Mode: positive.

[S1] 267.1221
231.1022 19 C14H15O3+ (2 H2O lost)
221.1163 18 C13H17O3+ (CH2O2 lost)
207.1009 44 C12H15O3+ (C2H4O2 lost)
203.1063 100 C13H15O2+ (CH2O2 + H2O lost)
189.0905 42 C12H13O2+ (C2H6O3 lost)
165.0544 85 C9H9O3+
163.1107 13 C11H15O+
153.0543 17 C8H9O3+
151.0387 12 C8H7O3+
149.0959 57 C10H13O+
107.0855 15 C8H11+
101.0230 50 C4H5O3+
73.0279 14 C3H5O2+
55.0182 44 C3H3O+
ID: Tentative composition C14H19O5+.

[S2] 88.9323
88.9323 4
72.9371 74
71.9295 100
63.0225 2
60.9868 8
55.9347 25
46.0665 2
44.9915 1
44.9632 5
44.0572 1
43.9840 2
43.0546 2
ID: Likely inorganic or metal-containing ion.

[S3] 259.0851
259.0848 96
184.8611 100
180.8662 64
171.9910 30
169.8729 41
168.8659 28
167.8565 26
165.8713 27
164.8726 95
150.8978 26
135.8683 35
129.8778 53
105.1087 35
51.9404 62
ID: Not annotated.

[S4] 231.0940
231.0929 100 precursor
185.0920 1
182.9495 1
156.8899 2
153.0464 65 C8H10OP+ (C6H6 lost)
126.0224 1
125.0150 21 C6H6OP+
112.8997 2
109.0187 3
105.0694 1
96.9375 1
91.0535 2
84.9600 5
46.9686 5 OP+
ID: The ion is C14H16OP+. Likely class: Benzene and substituted derivatives.

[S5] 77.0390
77.0395 13
51.2615 9
51.1828 1
51.0510 1
51.0236 100 C4H3+ (C2H2 lost)
50.1117 1
50.0163 18
49.0076 2
46.9870 18
ID: Tentative composition C6H5+.

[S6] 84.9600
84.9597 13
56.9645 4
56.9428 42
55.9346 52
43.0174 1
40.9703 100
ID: Likely inorganic or metal-containing ion.

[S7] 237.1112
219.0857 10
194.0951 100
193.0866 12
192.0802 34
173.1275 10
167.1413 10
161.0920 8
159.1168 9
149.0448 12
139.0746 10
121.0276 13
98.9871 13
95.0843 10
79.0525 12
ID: Tentative composition C13H17O4+. This spectrum alone may not be enough to confirm it.

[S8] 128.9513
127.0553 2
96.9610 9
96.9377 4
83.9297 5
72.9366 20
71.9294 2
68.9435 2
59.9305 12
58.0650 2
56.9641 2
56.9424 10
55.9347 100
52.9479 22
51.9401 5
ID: Likely inorganic or metal-containing ion.

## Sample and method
Organism or sample type: Homo sapiens
Instrument: 6545 Q-TOF LC/MS
Study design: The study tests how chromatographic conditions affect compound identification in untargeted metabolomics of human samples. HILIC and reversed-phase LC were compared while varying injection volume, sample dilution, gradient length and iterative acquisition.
Dose: 40 uL injection
Study: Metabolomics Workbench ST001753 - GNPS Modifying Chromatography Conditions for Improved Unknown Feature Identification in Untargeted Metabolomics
